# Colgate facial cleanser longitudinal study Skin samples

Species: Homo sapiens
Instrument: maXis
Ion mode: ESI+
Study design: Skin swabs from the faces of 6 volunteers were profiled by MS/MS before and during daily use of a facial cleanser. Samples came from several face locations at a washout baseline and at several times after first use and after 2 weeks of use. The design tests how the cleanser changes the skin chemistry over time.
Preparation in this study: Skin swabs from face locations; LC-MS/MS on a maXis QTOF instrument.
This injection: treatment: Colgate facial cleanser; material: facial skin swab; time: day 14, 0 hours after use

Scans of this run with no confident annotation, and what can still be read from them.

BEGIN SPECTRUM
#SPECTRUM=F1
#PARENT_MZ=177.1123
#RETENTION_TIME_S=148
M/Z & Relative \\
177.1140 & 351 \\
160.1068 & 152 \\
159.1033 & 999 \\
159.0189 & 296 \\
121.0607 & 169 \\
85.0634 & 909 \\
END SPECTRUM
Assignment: C8H17O4+; most likely C8H16O4 as [M+H]+. No structure assigned.

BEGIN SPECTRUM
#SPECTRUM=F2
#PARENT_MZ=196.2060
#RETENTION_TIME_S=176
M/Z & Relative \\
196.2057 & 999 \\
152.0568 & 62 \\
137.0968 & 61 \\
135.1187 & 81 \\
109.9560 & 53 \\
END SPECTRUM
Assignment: Best ion formula, uncertain: C13H26N+.

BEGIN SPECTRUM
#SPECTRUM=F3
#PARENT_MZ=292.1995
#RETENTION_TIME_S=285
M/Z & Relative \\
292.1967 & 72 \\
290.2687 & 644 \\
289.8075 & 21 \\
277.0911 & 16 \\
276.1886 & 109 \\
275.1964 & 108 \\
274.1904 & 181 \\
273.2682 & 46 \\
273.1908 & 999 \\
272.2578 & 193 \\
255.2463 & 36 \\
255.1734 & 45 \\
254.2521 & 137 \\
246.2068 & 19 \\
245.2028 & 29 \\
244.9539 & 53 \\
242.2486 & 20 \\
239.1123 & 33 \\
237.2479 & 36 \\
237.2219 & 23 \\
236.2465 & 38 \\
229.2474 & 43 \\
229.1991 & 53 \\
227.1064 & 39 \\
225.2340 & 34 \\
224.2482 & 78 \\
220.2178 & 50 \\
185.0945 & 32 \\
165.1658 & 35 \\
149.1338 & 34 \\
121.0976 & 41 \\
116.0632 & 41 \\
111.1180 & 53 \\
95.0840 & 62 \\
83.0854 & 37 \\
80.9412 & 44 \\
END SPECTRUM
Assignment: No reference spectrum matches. Formula: undetermined. Losses from the precursor: H2O to 274.1904. Small ions: 111.1180 C8H15+.
